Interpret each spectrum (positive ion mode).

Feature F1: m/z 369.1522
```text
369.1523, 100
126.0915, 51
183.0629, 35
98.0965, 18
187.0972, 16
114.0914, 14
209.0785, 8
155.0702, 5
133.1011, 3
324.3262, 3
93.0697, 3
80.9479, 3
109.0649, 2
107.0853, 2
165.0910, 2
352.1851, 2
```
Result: Composition C16H26NaO8+; not identified further. A better scan would help confirm this. Eluted at 8.7 min.

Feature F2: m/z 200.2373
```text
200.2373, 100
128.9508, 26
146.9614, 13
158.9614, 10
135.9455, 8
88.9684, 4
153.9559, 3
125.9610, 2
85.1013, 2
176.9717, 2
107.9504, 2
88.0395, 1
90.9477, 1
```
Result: Ion formula probably C13H30N+. The call may need more than this one scan. Eluted at 8.9 min.

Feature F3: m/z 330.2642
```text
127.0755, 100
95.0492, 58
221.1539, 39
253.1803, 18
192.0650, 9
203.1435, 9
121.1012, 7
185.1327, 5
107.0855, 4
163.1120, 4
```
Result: C18H36NO4+; most likely C18H32O4 as [M+NH4]+. No structure assigned. Eluted at 9.0 min.
Peaks: m/z 253.1803 C15H25O3+ | m/z 163.1120 C11H15O+ | m/z 127.0755 C7H11O2+ | m/z 121.1012 C9H13+ | m/z 107.0855 C8H11+ | m/z 95.0492 C6H7O+

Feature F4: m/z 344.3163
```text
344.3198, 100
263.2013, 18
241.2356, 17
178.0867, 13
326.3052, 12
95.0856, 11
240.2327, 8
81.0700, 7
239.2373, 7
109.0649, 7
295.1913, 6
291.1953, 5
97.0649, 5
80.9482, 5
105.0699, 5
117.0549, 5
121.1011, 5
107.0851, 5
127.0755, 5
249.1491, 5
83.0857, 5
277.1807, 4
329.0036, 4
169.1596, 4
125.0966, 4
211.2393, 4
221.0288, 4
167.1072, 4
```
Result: Neutral losses: H2O to 326.3052. By mass alone: 127.0755 C7H11O2+, 125.0966 C8H13O+, 121.1011 C9H13+, 117.0549 C5H9O3+, 109.0649 C7H9O+, 107.0851 C8H11+, 105.0699 C8H9+, 97.0649 C6H9O+, 95.0856 C7H11+, 83.0857 C6H11+, 81.0700 C6H9+. No confident formula. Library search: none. Eluted at 9.1 min.

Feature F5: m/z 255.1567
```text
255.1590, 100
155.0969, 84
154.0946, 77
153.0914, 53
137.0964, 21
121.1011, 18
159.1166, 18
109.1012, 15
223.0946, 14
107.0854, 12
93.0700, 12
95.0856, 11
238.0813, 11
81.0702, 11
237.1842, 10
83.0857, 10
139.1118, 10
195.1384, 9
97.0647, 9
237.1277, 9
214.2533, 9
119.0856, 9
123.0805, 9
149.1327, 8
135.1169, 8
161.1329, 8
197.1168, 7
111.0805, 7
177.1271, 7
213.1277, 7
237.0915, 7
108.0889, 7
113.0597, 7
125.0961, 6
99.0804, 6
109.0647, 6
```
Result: By mass alone: 99.0804 C6H11O+, 83.0857 C6H11+. No confident formula. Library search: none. Eluted at 9.1 min.

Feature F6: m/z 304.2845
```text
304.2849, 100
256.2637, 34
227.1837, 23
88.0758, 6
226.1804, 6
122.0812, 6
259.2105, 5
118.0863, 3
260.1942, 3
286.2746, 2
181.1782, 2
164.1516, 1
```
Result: Tentatively N,N-bis(2-hydroxyethyl)tridecan-1-amine oxide, CCCCCCCCCCCCC[N+]([O-])(CCO)CCO or a related isomer (C17H37NO3, [M+H]+). Likely class: Organonitrogen compounds. A better scan would help confirm this. Eluted at 9.2 min.
Peaks: m/z 304.2849 C17H38NO3+ precursor | m/z 286.2746 C17H36NO2+ | m/z 256.2637 C16H34NO+ | m/z 122.0812 C4H12NO3+ | m/z 118.0863 C5H12NO2+ | m/z 88.0758 C4H10NO+
Possible structures for C17H37NO3 [M+H]+ (probability): 0.54 N,N-bis(2-hydroxyethyl)tridecan-1-amine oxide, CCCCCCCCCCCCC[N+]([O-])(CCO)CCO | 0.46 something else

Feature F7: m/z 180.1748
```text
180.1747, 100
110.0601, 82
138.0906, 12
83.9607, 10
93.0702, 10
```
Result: Ion formula probably C12H22N+. Eluted at 9.2 min.

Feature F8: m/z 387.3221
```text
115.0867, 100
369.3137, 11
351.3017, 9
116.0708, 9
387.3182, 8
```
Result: Tentatively 3-hydroxyhexadecanoyl ornithine, CCCCCCCCCCCCCC(O)CC(=O)NC(CCCN)C(=O)O or a related isomer (C21H42N2O4, [M+H]+). Likely class: Carboxylic acids and derivatives. Eluted at 9.3 min.
Peaks: m/z 387.3182 C21H43N2O4+ precursor | m/z 351.3017 C21H39N2O2+ | m/z 116.0708 C5H10NO2+ | m/z 115.0867 C5H11N2O+
Possible structures for C21H42N2O4 [M+H]+ (probability): 0.62 3-hydroxyhexadecanoyl ornithine, CCCCCCCCCCCCCC(O)CC(=O)NC(CCCN)C(=O)O | 0.38 something else

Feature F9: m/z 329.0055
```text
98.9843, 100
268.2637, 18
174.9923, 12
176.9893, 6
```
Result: Ion formula probably C9H19Cl3O4P+. The selected precursor is its M+2 isotope peak. Eluted at 9.5 min.

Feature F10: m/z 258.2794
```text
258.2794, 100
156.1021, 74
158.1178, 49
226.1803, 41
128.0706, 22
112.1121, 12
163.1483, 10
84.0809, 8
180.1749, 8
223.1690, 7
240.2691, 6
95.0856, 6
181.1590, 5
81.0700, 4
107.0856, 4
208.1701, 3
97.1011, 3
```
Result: Ion formula probably C16H36NO+. A better scan would help confirm this. Much of the strong signal is not assigned to this ion. Eluted at 9.5 min.

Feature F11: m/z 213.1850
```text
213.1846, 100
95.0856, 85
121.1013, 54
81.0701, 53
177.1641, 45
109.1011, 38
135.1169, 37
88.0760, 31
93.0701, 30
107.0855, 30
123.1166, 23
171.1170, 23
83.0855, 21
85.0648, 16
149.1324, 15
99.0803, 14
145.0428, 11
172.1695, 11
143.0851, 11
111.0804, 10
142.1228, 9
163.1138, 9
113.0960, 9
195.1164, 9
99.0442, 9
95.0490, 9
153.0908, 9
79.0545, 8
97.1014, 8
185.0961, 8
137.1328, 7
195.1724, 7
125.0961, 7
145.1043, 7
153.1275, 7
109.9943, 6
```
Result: C13H25O2+; most likely C13H24O2 as [M+H]+. No structure assigned. Eluted at 9.6 min.
Peaks: m/z 213.1846 C13H25O2+ precursor | m/z 177.1641 C13H21+ | m/z 153.1275 C10H17O+ | m/z 149.1324 C11H17+ | m/z 137.1328 C10H17+ | m/z 135.1169 C10H15+ | m/z 125.0961 C8H13O+ | m/z 123.1166 C9H15+ | m/z 113.0960 C7H13O+ | m/z 111.0804 C7H11O+ | m/z 109.1011 C8H13+ | m/z 107.0855 C8H11+ | m/z 99.0803 C6H11O+ | m/z 99.0442 C5H7O2+ | m/z 97.1014 C7H13+ | m/z 95.0856 C7H11+ | m/z 95.0490 C6H7O+ | m/z 93.0701 C7H9+ | m/z 85.0648 C5H9O+ | m/z 83.0855 C6H11+ | m/z 81.0701 C6H9+ | m/z 79.0545 C6H7+

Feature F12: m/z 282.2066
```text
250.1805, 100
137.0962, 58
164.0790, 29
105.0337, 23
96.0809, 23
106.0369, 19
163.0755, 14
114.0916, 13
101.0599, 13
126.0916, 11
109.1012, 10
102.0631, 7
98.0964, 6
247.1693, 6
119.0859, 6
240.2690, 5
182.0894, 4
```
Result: Ion formula probably C16H28NO3+. Eluted at 9.7 min.
Peaks: m/z 250.1805 C15H24NO2+ | m/z 247.1693 C16H23O2+ | m/z 137.0962 C9H13O+ | m/z 126.0916 C7H12NO+ | m/z 119.0859 C9H11+ | m/z 114.0916 C6H12NO+ | m/z 109.1012 C8H13+ | m/z 105.0337 C7H5O+ | m/z 101.0599 C5H9O2+ | m/z 98.0964 C6H12N+ | m/z 96.0809 C6H10N+

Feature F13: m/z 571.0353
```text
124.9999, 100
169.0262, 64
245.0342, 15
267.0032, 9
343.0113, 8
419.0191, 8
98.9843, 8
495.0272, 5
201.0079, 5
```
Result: C16H33Cl4O9P2+; most likely C16H32Cl4O9P2 as [M+H]+. No structure assigned. Eluted at 9.7 min.
Possible structures for C16H32Cl4O9P2 [M+H]+ (probability): 0.22 CC(Cl)COP(=O)(OCCOCCOP(=O)(OCC(C)Cl)OCC(C)Cl)OCC(C)Cl | 0.19 CC(CCl)OP(=O)(OCCOCCOP(=O)(OC(C)CCl)OC(C)CCl)OC(C)CCl | 0.04 O=P(OCCCCl)(OCCCCl)OCCOCCOP(=O)(OCCCCl)OCCCCl | 0.55 something else

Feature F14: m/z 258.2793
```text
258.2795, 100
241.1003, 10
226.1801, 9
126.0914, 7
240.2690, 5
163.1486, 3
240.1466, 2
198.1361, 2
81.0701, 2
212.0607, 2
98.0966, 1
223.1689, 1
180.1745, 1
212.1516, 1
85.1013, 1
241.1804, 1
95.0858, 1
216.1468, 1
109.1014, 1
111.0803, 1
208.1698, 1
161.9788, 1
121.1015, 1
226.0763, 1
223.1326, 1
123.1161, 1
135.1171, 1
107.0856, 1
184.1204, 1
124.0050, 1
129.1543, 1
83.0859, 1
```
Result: Ion formula probably C16H36NO+. Eluted at 9.9 min.

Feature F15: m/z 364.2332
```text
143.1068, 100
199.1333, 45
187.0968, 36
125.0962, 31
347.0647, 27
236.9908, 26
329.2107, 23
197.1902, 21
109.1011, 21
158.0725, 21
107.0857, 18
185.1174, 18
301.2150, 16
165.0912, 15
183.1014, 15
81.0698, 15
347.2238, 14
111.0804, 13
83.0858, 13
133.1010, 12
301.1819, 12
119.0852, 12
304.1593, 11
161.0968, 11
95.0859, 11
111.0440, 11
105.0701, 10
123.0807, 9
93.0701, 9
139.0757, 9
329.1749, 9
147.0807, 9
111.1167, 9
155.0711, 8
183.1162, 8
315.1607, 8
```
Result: Ion formula probably C17H34NO7+. Eluted at 10.0 min.
Peaks: m/z 199.1333 C11H19O3+ | m/z 197.1902 C13H25O+ | m/z 187.0968 C9H15O4+ | m/z 185.1174 C10H17O3+ | m/z 183.1162 C14H15+ | m/z 183.1014 C10H15O3+ | m/z 165.0912 C10H13O2+ | m/z 161.0968 C11H13O+ | m/z 158.0725 C11H10O+• | m/z 155.0711 C8H11O3+ | m/z 147.0807 C10H11O+ | m/z 143.1068 C8H15O2+ | m/z 139.0757 C8H11O2+ | m/z 133.1010 C10H13+ | m/z 125.0962 C8H13O+ | m/z 123.0807 C8H11O+ | m/z 119.0852 C9H11+ | m/z 111.1167 C8H15+ | m/z 111.0804 C7H11O+ | m/z 111.0440 C6H7O2+ | m/z 109.1011 C8H13+ | m/z 107.0857 C8H11+ | m/z 105.0701 C8H9+ | m/z 95.0859 C7H11+ | m/z 93.0701 C7H9+ | m/z 83.0858 C6H11+ | m/z 81.0698 C6H9+

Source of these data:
Source given for the study: environmental samples
Instrument: Q Exactive
Study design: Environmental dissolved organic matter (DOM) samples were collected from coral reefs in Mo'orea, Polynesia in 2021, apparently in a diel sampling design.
Setting: coral reef
Material: reef water dissolved organic matter
Study: Moorea2021 Diel PearlJam Recharge
Keywords: Coral reefs, DOM
MassIVE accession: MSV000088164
